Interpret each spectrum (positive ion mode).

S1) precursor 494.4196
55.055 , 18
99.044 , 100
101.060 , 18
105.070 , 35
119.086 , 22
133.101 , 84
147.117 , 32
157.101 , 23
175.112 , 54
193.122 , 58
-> Likely formula C30H52O4 ([M+NH4]+, ion C30H56NO4+). (p = 0.81). Eluted at 6.5 min.
Peak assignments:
193.122 = C12H17O2+
175.112 = C12H15O+
157.101 = C12H13+
147.117 = C11H15+
119.086 = C9H11+
105.070 = C8H9+
101.060 = C5H9O2+
99.044 = C5H7O2+
55.055 = C4H7+

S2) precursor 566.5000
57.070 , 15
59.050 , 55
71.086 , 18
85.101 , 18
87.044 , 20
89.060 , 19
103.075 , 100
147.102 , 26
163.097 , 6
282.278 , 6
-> Ion formula probably C31H68NO7+. (p = 0.57). Eluted at 6.5 min.
Peak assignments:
282.278 = C18H36NO+
163.097 = C7H15O4+
147.102 = C7H15O3+
103.075 = C5H11O2+
87.044 = C4H7O2+
85.101 = C6H13+
71.086 = C5H11+
59.050 = C3H7O+
57.070 = C4H9+
Structure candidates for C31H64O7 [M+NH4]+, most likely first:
CCCCCCCCCCCCCCCCCCOCCOCCOCCOCCOCCOCCOC (0.28)
something else (0.72)

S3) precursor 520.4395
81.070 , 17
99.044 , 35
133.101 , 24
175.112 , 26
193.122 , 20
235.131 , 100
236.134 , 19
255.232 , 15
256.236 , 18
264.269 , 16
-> Fragments with one fitting formula: 81.070 C6H9+. No formula scored well. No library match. Eluted at 6.5 min.

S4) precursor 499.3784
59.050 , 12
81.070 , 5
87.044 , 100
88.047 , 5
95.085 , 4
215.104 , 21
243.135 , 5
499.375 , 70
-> Fragments with one fitting formula: 87.044 C4H7O2+, 81.070 C6H9+, 59.050 C3H7O+. No formula scored well. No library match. Eluted at 6.5 min.

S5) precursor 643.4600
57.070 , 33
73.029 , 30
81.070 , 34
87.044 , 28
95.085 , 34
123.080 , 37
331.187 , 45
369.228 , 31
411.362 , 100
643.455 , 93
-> Fragments with one fitting formula: 95.085 C7H11+, 87.044 C4H7O2+, 81.070 C6H9+, 73.029 C3H5O2+, 57.070 C4H9+. No formula scored well. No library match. Eluted at 6.5 min.

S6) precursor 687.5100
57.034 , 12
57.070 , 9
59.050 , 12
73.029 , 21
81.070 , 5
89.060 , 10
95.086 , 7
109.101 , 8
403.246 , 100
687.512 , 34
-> Fragments with one fitting formula: 109.101 C8H13+, 95.086 C7H11+, 89.060 C4H9O2+, 73.029 C3H5O2+, 59.050 C3H7O+, 57.070 C4H9+, 57.034 C3H5O+. Tentative formulas, best first: C42H72O5P+, score 0.21. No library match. Eluted at 6.5 min.

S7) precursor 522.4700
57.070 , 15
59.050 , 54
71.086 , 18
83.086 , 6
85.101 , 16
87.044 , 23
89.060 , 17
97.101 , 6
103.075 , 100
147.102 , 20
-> Fragments with one fitting formula: 97.101 C7H13+, 89.060 C4H9O2+, 87.044 C4H7O2+, 85.101 C6H13+, 83.086 C6H11+, 71.086 C5H11+, 59.050 C3H7O+, 57.070 C4H9+. Possible markers: 89.060 (polyethylene glycol unit). No formula scored well. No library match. Eluted at 6.5 min.

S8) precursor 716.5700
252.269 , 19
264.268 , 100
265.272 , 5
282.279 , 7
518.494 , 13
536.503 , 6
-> Likely the lipid HexCer 34:1;O3 (C40H77NO9, [M+H]+). (p = 0.73). Eluted at 6.6 min.
Peak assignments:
536.503 = C34H66NO3+
518.494 = C34H64NO2+
282.279 = C18H36NO+
264.268 = C18H34N+
252.269 = C17H34N+

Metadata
Species: Homo sapiens
Acquired on: Q Exactive
Study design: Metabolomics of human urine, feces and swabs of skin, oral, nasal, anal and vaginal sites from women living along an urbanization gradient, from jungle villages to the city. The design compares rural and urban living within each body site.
Clinical group: healthy
Material: vagina
Extract: ethanol-water (9:1)
Method: C18 positive ESI, Q Exactive
Study: Amerindians UrbanizationGradient
